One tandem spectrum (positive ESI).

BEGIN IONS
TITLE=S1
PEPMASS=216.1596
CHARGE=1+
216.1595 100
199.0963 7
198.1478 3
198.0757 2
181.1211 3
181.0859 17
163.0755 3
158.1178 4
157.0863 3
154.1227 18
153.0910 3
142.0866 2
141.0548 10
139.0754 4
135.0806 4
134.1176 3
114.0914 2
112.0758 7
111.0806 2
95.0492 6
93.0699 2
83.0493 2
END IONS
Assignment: Best ion formula, uncertain: C11H22NO3+. tR 65 s.
Peaks: 83.0493: C5H7O+; 93.0699: C7H9+; 95.0492: C6H7O+; 111.0806: C7H11O+; 112.0758: C6H10NO+; 114.0914: C6H12NO+; 134.1176: C6H16NO2+ (C5H6O lost); 135.0806: C9H11O+ (C2H11NO2 lost); 139.0754: C8H11O2+ (C3H11NO lost); 142.0866: C7H12NO2+ (C4H10O lost); 153.0910: C9H13O2+ (C2H9NO lost); 154.1227: C9H16NO+ (C2H6O2 lost); 157.0863: C8H13O3+ (C3H9N lost); 158.1178: C8H16NO2+ (C3H6O lost); 216.1595: precursor

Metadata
Source given for the study: environmental samples
Instrument: Q Exactive
Study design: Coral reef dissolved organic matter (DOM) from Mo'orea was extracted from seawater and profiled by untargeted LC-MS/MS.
Method: Q Exactive LC-MS/MS, PPL extract
Material: seawater DOM (PPL extract)
Setting: coral reef, Mo'orea
Data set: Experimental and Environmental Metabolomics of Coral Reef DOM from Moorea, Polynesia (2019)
